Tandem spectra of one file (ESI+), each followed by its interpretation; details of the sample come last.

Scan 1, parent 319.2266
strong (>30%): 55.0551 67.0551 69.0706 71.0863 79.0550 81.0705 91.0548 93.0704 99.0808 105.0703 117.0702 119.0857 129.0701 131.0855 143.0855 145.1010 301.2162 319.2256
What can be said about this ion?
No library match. No confident formula. Mass differences fit H2O to 301.2162. By mass alone: 145.1010 C11H13+, 143.0855 C11H11+, 131.0855 C10H11+, 129.0701 C10H9+, 119.0857 C9H11+, 117.0702 C9H9+, 105.0703 C8H9+, 99.0808 C6H11O+, 93.0704 C7H9+, 91.0548 C7H7+, 81.0705 C6H9+, 79.0550 C6H7+. Collision energy 27.5.

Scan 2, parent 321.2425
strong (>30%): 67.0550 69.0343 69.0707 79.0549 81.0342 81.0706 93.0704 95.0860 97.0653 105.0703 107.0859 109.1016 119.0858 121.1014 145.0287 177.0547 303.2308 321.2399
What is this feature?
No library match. No confident formula. By mass alone: 121.1014 C9H13+, 119.0858 C9H11+, 109.1016 C8H13+, 107.0859 C8H11+, 105.0703 C8H9+, 97.0653 C6H9O+, 95.0860 C7H11+, 93.0704 C7H9+, 81.0706 C6H9+, 81.0342 C5H5O+, 79.0549 C6H7+. Collision energy 27.5.

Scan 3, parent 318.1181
strong (>30%): 98.9758 138.0550 [C7H8NO2+] 156.0655 [C7H10NO3+] 234.9900
medium (5-30%): 56.9656 69.0343 [C4H5O+] 72.9379 85.0290 [C4H5O2+] 97.0289 [C5H5O2+] 110.0604 [C6H8NO+] 116.9862 132.9583 140.0706 [C7H10NO2+] 144.9584 158.9739 174.9690 231.1104 318.1228 [C13H20NO8+ precursor]
What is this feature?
Tentative composition C13H20NO8+. Collision energy 27.5.

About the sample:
Species named by the depositors: Lygodium japonicum
MS platform: Q Exactive
Project: Reference metabolome of Lygodium japonicum, several tissues, redundant spectra removed
